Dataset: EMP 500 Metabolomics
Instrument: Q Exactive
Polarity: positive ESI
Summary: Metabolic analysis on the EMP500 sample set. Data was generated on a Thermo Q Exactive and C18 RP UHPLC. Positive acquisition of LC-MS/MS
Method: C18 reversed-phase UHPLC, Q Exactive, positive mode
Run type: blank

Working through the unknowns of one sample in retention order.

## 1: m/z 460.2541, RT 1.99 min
strong (>30%): 123.117 [C9H15+] 216.123 [C10H18NO4+] 246.134 [C11H20NO5+] 460.254 [C22H38NO9+ (precursor)]
medium (5-30%): 81.070 [C6H9+] 84.081 [C5H10N+] 89.060 [C4H9O2+] 99.044 [C5H7O2+] 101.024 [C4H5O3+] 102.091 [C5H12NO+] 115.039 [C5H7O3+] 145.049 [C6H9O4+] 159.066 [C7H11O4+] 189.076 [C8H13O5+] 247.137
weak (<5%): 133.086 [C6H13O3+] 272.150 [C13H22NO5+]
-> C22H38NO9+; most likely C22H37NO9 as [M+H]+. No structure assigned.
Chance of each structure for C22H37NO9 [M+H]+: COC(=O)CCC(=O)OC1CC(C)(C)N(CCOC(=O)CCC(=O)OCCO)C(C)(C)C1 (in silico): 20%; none of these: 80%

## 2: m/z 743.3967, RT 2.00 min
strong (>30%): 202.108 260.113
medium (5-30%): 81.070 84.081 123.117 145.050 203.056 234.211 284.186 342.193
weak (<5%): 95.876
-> Fragments with one fitting formula: 123.117 C9H15+, 84.081 C5H10N+, 81.070 C6H9+. No formula scored well. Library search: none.

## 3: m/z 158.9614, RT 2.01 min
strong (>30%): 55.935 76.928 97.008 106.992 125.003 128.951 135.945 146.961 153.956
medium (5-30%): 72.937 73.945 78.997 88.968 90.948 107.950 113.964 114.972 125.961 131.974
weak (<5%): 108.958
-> Reads as inorganic or metal-containing ion.

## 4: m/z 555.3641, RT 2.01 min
strong (>30%): 58.066 [C3H8N+] 84.081 [C5H10N+] 123.117 [C9H15+] 140.144 [C9H18N+] 216.123 [C10H18NO4+] 298.200 [C16H28NO4+] 341.243 [C18H33N2O4+] 555.365 [C29H51N2O8+ (precursor)]
medium (5-30%): 81.070 [C6H9+] 115.039 [C5H7O3+] 159.065 [C7H11O4+] 166.159 [C11H20N+] 202.108 [C9H16NO4+] 423.320 [C24H43N2O4+]
-> C29H51N2O8+; most likely C29H50N2O8 as [M+H]+. No structure assigned.

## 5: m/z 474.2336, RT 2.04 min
strong (>30%): 123.117 [C9H15+] 260.113 [C11H18NO6+] 474.234 [C22H36NO10+ (precursor)]
medium (5-30%): 81.070 [C6H9+] 84.081 [C5H10N+] 99.044 [C5H7O2+] 102.091 [C5H12NO+] 115.039 [C5H7O3+] 159.065 [C7H11O4+] 203.055 [C8H11O6+] 216.123 [C10H18NO4+] 261.116
weak (<5%): 220.082 [C8H14NO6+] 286.129 [C13H20NO6+]
-> Best ion formula, uncertain: C22H36NO10+.

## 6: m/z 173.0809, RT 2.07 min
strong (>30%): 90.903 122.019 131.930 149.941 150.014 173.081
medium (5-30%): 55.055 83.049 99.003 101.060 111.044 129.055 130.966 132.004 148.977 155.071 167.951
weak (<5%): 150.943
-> Ion formula C8H13O4+; adduct and structure open. Much of the strong signal is not assigned to this ion.

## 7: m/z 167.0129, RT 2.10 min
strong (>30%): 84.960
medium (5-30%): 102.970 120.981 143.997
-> Likely calcium adduct ion: CaC5H7N2O2+.

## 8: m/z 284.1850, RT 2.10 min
strong (>30%): 81.070 [C6H9+] 123.117 [C9H15+] 284.186 [C15H26NO4+ (precursor)]
medium (5-30%): 58.066 89.060 95.086 [C7H11+] 133.086 145.050 [C6H9O4+] 162.077 [C6H12NO4+] 197.012 202.108 [C9H16NO4+ loss of C6H10] 239.149
weak (<5%): 67.055 [C5H7+]
-> Best ion formula, uncertain: C15H26NO4+.

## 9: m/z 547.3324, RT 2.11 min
strong (>30%): 89.060 [C4H9O2+ from *CCOCCO] 133.086 [C6H13O3+ from *CCOCCOCCO]
medium (5-30%): 80.948 87.044 [C4H7O2+] 99.044 [C5H7O2+] 140.034 177.112 [C8H17O4+ from *CCOCCOCCOCCO] 324.211 420.868 422.313
weak (<5%): 58.961
-> Likely dodecaethylene glycol, OCCOCCOCCOCCOCCOCCOCCOCCOCCOCCOCCOCCO (C24H50O13, [M+H]+). Likely class: Organooxygen compounds.
Chance of each structure for C24H50O13 [M+H]+: dodecaethylene glycol, OCCOCCOCCOCCOCCOCCOCCOCCOCCOCCOCCOCCO: 82%; none of these: 18%

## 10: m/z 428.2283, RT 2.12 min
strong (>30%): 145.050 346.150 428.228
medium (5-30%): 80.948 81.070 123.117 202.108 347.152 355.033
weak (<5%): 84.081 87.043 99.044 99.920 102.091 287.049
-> Candidate ion formulas, none certain: C21H34NO8+ (score 0.56, explains 77%). Under C21H34NO8+: main product ions: 346.150 C15H24NO8+, 202.108 C9H16NO4+, 145.050 C6H9O4+, 123.117 C9H15+, 99.044 C5H7O2+, 87.043 C4H7O2+, 81.070 C6H9+. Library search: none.

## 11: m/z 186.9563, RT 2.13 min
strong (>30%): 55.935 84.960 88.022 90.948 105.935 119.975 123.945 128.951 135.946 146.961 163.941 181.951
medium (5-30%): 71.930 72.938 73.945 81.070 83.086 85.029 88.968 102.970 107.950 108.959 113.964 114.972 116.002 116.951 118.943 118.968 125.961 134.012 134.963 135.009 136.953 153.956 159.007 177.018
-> Reads as inorganic or metal-containing ion.

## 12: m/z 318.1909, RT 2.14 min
strong (>30%): 78.055 118.087 123.117 [C9H15+] 124.113 178.071 [C6H12NO5+] 318.195 [C15H28NO6+ (precursor)]
medium (5-30%): 56.050 60.045 75.954 80.948 81.070 [C6H9+] 230.882 302.909 304.688
weak (<5%): 66.096
-> Ion formula C15H28NO6+; adduct and structure open. This scan alone may not settle the call.

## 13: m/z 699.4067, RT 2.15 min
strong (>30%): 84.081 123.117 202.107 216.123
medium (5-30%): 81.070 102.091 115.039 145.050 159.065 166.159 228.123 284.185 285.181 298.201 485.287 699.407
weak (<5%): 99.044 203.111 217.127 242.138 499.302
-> Fragments with one fitting formula: 166.159 C11H20N+, 123.117 C9H15+, 115.039 C5H7O3+, 84.081 C5H10N+, 81.070 C6H9+. Commonly read as 84.081 (lysine or pipecolate immonium), though other structures fit. No formula scored well. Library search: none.

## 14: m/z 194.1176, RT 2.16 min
strong (>30%): 135.044 [C8H7O2+ loss of C3H9N] 194.118 [C11H16NO2+ (precursor)]
medium (5-30%): 58.066 [C3H8N+]
weak (<5%): 89.060 107.049 [C7H7O+ loss of C4H9NO]
-> C11H16NO2+; most likely C11H16NO2 as [M]+. No structure assigned.
Chance of each structure for C11H16NO2 [M]+: (4-carboxyphenyl)methyl-trimethylazanium, C[N+](C)(C)Cc1ccc(C(=O)O)cc1: 57%; (3-carboxyphenyl)methyl-trimethylazanium, C[N+](C)(C)Cc1cccc(C(=O)O)c1: 6%; none of these: 37%

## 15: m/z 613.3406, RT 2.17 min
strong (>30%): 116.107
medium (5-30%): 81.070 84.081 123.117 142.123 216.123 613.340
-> Best ion formula, uncertain: C26H54NaO14+. This ion alone may not settle the call. Much of the strong signal is not assigned to this ion.

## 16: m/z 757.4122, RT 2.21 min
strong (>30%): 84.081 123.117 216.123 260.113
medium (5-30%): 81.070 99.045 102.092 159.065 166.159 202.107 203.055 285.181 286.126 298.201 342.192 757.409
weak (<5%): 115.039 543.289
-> Fragments with one fitting formula: 166.159 C11H20N+, 123.117 C9H15+, 102.092 C5H12NO+, 99.045 C5H7O2+, 84.081 C5H10N+, 81.070 C6H9+. Commonly read as 84.081 (lysine or pipecolate immonium), though other structures fit. No formula scored well. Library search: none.
